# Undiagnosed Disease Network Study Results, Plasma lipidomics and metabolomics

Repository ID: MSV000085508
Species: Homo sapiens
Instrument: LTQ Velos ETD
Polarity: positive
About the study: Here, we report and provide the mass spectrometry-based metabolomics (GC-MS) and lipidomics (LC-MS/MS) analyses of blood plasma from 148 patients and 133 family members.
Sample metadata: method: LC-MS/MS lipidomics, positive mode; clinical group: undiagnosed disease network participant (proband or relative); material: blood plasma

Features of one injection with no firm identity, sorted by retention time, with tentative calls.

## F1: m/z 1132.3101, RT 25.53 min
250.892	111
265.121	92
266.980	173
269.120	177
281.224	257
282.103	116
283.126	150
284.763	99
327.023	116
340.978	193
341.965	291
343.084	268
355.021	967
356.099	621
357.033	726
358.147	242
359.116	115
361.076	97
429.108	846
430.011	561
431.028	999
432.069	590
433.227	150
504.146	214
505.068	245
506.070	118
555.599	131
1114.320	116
Likely siloxane background ion. This scan alone may not settle the call. Estimated probability 0.93.

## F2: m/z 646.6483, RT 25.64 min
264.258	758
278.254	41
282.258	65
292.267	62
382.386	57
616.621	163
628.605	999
Tentative composition C43H84NO2+. This scan alone may not settle the call. Some main peaks are unassigned, so the spectrum may be mixed.

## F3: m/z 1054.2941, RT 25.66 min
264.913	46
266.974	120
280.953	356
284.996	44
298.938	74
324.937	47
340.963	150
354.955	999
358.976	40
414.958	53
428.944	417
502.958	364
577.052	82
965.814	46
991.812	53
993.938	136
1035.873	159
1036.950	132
Likely siloxane background ion. This scan alone may not settle the call. Estimated probability 0.93.

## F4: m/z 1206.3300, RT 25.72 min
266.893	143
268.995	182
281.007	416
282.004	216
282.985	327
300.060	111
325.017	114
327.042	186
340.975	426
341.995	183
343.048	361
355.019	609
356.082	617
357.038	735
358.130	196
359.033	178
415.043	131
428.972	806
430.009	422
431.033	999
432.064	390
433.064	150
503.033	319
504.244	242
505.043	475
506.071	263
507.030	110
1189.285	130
Likely siloxane background ion. This scan alone may not settle the call. Estimated probability 0.93.

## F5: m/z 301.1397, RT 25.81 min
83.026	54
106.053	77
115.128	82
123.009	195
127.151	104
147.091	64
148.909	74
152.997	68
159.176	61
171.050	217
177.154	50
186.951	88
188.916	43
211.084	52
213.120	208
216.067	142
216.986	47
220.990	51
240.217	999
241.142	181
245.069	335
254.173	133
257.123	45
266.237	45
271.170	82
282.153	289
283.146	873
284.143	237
Tentative composition C16H22NaO4+. This scan alone may not settle the call.

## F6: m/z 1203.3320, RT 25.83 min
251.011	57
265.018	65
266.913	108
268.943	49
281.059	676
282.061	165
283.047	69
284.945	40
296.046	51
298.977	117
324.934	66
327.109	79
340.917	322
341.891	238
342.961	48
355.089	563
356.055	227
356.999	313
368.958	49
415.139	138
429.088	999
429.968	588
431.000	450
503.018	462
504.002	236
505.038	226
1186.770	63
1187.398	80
Likely siloxane background ion. This scan alone may not settle the call. Estimated probability 0.93.

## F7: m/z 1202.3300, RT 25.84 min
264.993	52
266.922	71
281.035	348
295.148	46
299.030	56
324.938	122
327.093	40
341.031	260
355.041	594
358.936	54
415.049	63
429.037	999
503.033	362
Likely siloxane background ion. This scan alone may not settle the call. Estimated probability 0.93.

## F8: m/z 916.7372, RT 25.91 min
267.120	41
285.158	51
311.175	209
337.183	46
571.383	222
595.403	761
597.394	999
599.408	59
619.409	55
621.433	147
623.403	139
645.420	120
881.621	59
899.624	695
Tentative composition C59H98NO6+. Some main peaks are unassigned, so the spectrum may be mixed.

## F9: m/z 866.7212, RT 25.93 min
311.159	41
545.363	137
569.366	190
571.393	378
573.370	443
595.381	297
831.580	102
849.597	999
Tentative composition C55H96NO6+. Some main peaks are unassigned, so the spectrum may be mixed.

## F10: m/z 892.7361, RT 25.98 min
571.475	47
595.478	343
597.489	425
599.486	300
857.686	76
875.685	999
Ion formula C57H98NO6+; adduct and structure open.

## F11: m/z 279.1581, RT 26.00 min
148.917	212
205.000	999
Ion formula C16H23O4+; adduct and structure open. This scan alone may not settle the call. Some main peaks are unassigned, so the spectrum may be mixed.

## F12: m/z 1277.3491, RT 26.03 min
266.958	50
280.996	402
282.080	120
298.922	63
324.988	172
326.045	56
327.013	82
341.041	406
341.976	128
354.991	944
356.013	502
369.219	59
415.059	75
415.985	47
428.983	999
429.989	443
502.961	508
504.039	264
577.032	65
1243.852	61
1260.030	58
Likely siloxane background ion. This scan alone may not settle the call. Estimated probability 0.93.

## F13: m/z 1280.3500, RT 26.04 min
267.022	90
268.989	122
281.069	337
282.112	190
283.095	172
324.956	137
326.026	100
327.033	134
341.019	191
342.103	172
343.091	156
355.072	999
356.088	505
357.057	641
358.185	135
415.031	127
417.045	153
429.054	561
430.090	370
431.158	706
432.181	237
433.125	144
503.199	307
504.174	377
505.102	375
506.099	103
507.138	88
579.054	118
Likely siloxane background ion. This scan alone may not settle the call. Estimated probability 0.93.

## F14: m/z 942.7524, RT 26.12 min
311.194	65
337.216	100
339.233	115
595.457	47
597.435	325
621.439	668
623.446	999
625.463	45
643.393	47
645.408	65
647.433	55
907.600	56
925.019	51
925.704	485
Tentative composition C61H100NO6+. Some main peaks are unassigned, so the spectrum may be mixed.

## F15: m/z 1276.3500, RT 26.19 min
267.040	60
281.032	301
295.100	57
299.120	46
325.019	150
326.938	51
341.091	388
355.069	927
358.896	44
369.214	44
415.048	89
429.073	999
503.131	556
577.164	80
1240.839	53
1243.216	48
Likely siloxane background ion. This scan alone may not settle the call. Estimated probability 0.93.

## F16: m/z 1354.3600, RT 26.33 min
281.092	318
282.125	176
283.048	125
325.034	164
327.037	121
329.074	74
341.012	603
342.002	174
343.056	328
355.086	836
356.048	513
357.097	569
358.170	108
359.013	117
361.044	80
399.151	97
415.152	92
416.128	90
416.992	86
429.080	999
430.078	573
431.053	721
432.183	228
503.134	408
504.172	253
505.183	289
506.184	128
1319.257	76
Likely siloxane background ion. This scan alone may not settle the call. Estimated probability 0.92.

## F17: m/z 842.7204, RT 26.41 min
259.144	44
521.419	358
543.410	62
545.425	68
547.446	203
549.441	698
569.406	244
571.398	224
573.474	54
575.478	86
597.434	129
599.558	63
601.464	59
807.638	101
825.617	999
Tentative composition C53H96NO6+. Some main peaks are unassigned, so the spectrum may be mixed.

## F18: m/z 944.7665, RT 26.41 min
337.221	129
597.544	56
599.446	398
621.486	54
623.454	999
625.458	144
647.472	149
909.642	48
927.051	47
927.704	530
Tentative composition C61H102NO6+. This scan alone may not settle the call. Estimated probability 0.87.
Fragment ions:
- 623.454 = C39H61NO5+•
- 621.486 = C41H65O4+
- 599.446 = C41H59O3+
- 597.544 = C37H73O5+

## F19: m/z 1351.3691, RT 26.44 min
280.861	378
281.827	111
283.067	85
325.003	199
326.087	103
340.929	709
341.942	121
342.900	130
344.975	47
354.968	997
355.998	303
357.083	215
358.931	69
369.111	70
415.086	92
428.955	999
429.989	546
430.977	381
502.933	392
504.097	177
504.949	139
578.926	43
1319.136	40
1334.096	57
Likely siloxane background ion. This scan alone may not settle the call. Estimated probability 0.93.
